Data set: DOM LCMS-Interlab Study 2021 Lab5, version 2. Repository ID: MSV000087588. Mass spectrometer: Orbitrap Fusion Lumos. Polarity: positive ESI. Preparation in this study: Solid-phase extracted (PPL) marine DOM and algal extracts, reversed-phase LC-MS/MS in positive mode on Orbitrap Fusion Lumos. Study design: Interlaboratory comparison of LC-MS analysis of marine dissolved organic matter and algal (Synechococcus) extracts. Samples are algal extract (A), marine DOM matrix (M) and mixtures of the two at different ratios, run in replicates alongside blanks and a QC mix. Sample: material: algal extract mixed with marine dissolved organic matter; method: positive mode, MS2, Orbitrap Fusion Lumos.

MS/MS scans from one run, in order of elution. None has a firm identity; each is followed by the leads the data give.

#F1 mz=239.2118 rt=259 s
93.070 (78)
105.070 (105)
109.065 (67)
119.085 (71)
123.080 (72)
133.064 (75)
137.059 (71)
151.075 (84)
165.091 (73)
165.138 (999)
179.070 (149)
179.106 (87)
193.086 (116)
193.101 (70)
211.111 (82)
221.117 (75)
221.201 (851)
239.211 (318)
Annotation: Ion C14H27N2O+, likely [M+H]+ of C14H26N2O; structure open.
Peaks:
m/z 239.211 C14H27N2O+ (precursor)
m/z 221.201 C14H25N2+ (H2O lost)
m/z 165.138 C10H17N2+ (C4H10O lost)
m/z 123.080 C8H11O+
m/z 119.085 C9H11+
m/z 109.065 C7H9O+
m/z 105.070 C8H9+
m/z 93.070 C7H9+

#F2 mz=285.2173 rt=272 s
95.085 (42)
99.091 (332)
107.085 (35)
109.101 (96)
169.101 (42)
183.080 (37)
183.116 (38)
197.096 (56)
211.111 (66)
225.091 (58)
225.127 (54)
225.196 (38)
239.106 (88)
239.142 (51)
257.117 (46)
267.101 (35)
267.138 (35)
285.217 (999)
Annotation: Ion formula C15H29N2O3+; adduct and structure open. A better scan would help confirm this.

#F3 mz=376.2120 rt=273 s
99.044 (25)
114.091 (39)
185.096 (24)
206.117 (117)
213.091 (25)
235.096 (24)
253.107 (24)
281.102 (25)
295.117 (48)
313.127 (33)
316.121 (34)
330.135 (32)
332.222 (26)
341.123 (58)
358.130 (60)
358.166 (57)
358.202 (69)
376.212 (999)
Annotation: Ion formula probably C21H30NO5+. A better scan would help confirm this.
Peaks:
m/z 376.212 C21H30NO5+ (precursor)
m/z 358.202 C21H28NO4+ (H2O lost)
m/z 332.222 C20H30NO3+ (CO2 lost)
m/z 253.107 C13H17O5+
m/z 235.096 C13H15O4+
m/z 213.091 C14H13O2+
m/z 206.117 C12H16NO2+
m/z 185.096 C13H13O+
m/z 114.091 C6H12NO+
m/z 99.044 C5H7O2+

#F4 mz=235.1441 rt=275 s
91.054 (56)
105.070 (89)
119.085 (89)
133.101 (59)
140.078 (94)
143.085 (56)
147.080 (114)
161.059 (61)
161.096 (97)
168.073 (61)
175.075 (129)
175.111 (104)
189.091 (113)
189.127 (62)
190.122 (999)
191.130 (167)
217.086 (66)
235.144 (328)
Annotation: Ion C13H19N2O2+, likely [M+H]+ of C13H18N2O2; structure open.
Peaks:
m/z 235.144 C13H19N2O2+ (precursor)
m/z 191.130 C12H17NO+•
m/z 190.122 C12H16NO+ (CH3NO lost)
m/z 189.091 C12H13O2+ (CH6N2 lost)
m/z 175.111 C12H15O+ (CH4N2O lost)
m/z 175.075 C11H11O2+ (C2H8N2 lost)
m/z 161.096 C11H13O+ (C2H6N2O lost)
m/z 161.059 C10H9O2+ (C3H10N2 lost)
m/z 147.080 C10H11O+ (C3H8N2O lost)
m/z 143.085 C11H11+ (C2H8N2O2 lost)
m/z 133.101 C10H13+
m/z 119.085 C9H11+
m/z 105.070 C8H9+
m/z 91.054 C7H7+

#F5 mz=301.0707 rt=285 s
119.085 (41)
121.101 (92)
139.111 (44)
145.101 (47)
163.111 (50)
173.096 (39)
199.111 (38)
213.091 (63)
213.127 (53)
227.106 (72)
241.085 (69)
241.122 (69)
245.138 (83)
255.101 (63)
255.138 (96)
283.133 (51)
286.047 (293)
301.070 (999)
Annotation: Ion formula C16H13O6+; adduct and structure open.

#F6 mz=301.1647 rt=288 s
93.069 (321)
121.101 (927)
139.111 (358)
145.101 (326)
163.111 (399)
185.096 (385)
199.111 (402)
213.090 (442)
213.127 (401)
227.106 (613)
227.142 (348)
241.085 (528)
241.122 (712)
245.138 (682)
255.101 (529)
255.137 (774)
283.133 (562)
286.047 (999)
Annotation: Ion formula C15H25O6+; adduct and structure open. A better scan would help confirm this.
Peaks:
m/z 245.138 C12H21O5+ (C3H4O lost)
m/z 213.090 C14H13O2+ (CH12O4 lost)
m/z 199.111 C14H15O+
m/z 185.096 C13H13O+
m/z 163.111 C11H15O+
m/z 145.101 C11H13+
m/z 139.111 C9H15O+
m/z 121.101 C9H13+
m/z 93.069 C7H9+

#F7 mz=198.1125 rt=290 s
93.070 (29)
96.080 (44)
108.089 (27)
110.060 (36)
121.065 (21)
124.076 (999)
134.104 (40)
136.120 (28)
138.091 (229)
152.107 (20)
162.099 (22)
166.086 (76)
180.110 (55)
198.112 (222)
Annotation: Ion C10H16NO3+, likely [M+H]+ of C10H15NO3; structure open.
Peaks:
m/z 198.112 C10H16NO3+ (precursor)
m/z 166.086 C9H12NO2+ (CH4O lost)
m/z 138.091 C8H12NO+ (C2H4O2 lost)
m/z 124.076 C7H10NO+ (C3H6O2 lost)
m/z 96.080 C6H10N+

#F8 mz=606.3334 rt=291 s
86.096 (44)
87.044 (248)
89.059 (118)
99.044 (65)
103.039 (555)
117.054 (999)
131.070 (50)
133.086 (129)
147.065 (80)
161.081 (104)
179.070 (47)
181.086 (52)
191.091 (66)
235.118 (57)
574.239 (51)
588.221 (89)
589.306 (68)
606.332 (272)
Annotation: [M+NH4]+ of C25H48O15; best candidate, uncertain: COC(=O)COCCOCCOCCOCCOCCOCCOCCOCCOCCOCCOCC(=O)O. Class: Carboxylic acids and derivatives.
Peaks:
m/z 606.332 C25H52NO15+ (precursor)
m/z 589.306 C25H49O15+ (NH3 lost)
m/z 235.118 C10H19O6+
m/z 191.091 C8H15O5+
m/z 181.086 C10H13O3+
m/z 179.070 C10H11O3+
m/z 161.081 C7H13O4+
m/z 147.065 C6H11O4+
m/z 133.086 C6H13O3+
m/z 131.070 C6H11O3+
m/z 117.054 C5H9O3+
m/z 103.039 C4H7O3+
m/z 99.044 C5H7O2+
m/z 89.059 C4H9O2+
m/z 87.044 C4H7O2+
Possible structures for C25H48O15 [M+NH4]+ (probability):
COC(=O)COCCOCCOCCOCCOCCOCCOCCOCCOCCOCCOCC(=O)O (0.69)
not listed (0.31)

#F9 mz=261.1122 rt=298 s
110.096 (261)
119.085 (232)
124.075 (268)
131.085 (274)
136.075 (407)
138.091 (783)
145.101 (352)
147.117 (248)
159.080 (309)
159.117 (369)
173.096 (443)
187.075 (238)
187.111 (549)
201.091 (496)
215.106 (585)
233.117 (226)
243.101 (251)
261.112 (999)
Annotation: Ion formula C15H17O4+; adduct and structure open.
Peaks:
m/z 261.112 C15H17O4+ (precursor)
m/z 243.101 C15H15O3+ (H2O lost)
m/z 233.117 C14H17O3+ (CO lost)
m/z 215.106 C14H15O2+ (CH2O2 lost)
m/z 201.091 C13H13O2+ (C2H4O2 lost)
m/z 187.111 C13H15O+ (C2H2O3 lost)
m/z 187.075 C12H11O2+ (C3H6O2 lost)
m/z 173.096 C12H13O+ (C3H4O3 lost)
m/z 159.117 C12H15+
m/z 159.080 C11H11O+
m/z 147.117 C11H15+
m/z 145.101 C11H13+
m/z 131.085 C10H11+
m/z 119.085 C9H11+

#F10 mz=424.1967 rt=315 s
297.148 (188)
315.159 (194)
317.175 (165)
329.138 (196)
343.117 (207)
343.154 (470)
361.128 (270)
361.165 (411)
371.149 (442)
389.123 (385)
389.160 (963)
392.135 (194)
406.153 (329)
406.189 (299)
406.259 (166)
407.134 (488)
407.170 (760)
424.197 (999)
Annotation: Ion C21H30NO8+, likely [M+NH4]+ of C21H26O8; structure open.
Peaks:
m/z 424.197 C21H30NO8+ (precursor)
m/z 407.170 C21H27O8+ (NH3 lost)
m/z 389.160 C21H25O7+ (H2O + NH3 lost)
m/z 371.149 C21H23O6+ (2 H2O + NH3 lost)
m/z 361.165 C20H25O6+ (CH5NO2 lost)
m/z 361.128 C19H21O7+ (C2H9NO lost)
m/z 343.154 C20H23O5+ (CH7NO3 lost)
m/z 343.117 C19H19O6+ (C2H11NO2 lost)
m/z 329.138 C19H21O5+ (C2H9NO3 lost)
m/z 317.175 C19H25O4+
m/z 315.159 C19H23O4+
m/z 297.148 C19H21O3+

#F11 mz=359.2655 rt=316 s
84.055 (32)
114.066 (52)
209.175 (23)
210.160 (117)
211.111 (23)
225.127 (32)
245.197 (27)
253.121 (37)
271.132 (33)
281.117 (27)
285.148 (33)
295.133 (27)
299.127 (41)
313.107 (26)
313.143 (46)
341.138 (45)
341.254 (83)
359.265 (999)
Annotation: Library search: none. Ranked ion formulas (unconfirmed): C17H35N4O4+ (score 0.54, explains 36%). If right, neutral C17H34N4O4, [M+H]+. Under C17H35N4O4+: main product ions: 341.254 C17H33N4O3+, 245.197 C11H25N4O2+, 210.160 C11H20N3O+, 209.175 C11H21N4+, 114.066 C4H8N3O+, 84.055 C3H6N3+. Losses from the precursor: H2O to 341.254.

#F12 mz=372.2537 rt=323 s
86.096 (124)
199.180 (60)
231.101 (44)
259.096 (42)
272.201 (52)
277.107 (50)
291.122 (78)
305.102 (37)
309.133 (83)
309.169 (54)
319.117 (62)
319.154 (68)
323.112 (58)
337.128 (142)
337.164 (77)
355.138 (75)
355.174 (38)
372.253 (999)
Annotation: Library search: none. No confident formula. Small ions: 86.096 C5H12N+. Commonly read as 86.096 (leucine or isoleucine immonium), though other structures fit.

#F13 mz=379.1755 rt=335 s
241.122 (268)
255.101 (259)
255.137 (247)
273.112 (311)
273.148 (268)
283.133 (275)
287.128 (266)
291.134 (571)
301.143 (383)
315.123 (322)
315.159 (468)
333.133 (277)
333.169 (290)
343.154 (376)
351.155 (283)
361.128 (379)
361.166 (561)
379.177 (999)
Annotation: Ion C20H27O7+, likely [M+H]+ of C20H26O7; structure open.
Peaks:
m/z 379.177 C20H27O7+ (precursor)
m/z 343.154 C20H23O5+ (2 H2O lost)
m/z 333.169 C19H25O5+ (CH2O2 lost)
m/z 333.133 C18H21O6+ (C2H6O lost)
m/z 315.159 C19H23O4+ (CH2O2 + H2O lost)
m/z 315.123 C18H19O5+ (C2H8O2 lost)
m/z 301.143 C18H21O4+ (C2H6O3 lost)
m/z 287.128 C17H19O4+ (C3H8O3 lost)
m/z 283.133 C18H19O3+ (C2H8O4 lost)
m/z 273.148 C17H21O3+
m/z 273.112 C16H17O4+
m/z 255.137 C17H19O2+
m/z 241.122 C16H17O2+

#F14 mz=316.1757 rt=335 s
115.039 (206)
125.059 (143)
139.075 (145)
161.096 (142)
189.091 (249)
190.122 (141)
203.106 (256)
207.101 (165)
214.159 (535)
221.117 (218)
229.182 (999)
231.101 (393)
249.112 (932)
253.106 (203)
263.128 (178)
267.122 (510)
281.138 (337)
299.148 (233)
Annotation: Ion C15H26NO6+, likely [M+NH4]+ of C15H22O6; structure open.
Peaks:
m/z 299.148 C15H23O6+ (NH3 lost)
m/z 281.138 C15H21O5+ (H2O + NH3 lost)
m/z 267.122 C14H19O5+ (CH7NO lost)
m/z 263.128 C15H19O4+ (2 H2O + NH3 lost)
m/z 253.106 C13H17O5+ (C2H9NO lost)
m/z 249.112 C14H17O4+ (CH9NO2 lost)
m/z 231.101 C14H15O3+ (CH11NO3 lost)
m/z 221.117 C13H17O3+ (C2H9NO3 lost)
m/z 207.101 C12H15O3+
m/z 203.106 C13H15O2+
m/z 190.122 C12H16NO+
m/z 189.091 C12H13O2+
m/z 161.096 C11H13O+
m/z 139.075 C8H11O2+
m/z 125.059 C7H9O2+
m/z 115.039 C5H7O3+

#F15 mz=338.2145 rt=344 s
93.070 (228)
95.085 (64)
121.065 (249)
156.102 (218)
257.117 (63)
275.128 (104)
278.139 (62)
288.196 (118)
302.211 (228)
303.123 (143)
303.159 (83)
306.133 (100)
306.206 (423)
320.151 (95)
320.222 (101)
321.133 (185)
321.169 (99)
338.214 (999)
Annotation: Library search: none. No confident formula. Small ions: 156.102 C8H14NO2+, 121.065 C8H9O+, 95.085 C7H11+, 93.070 C7H9+.
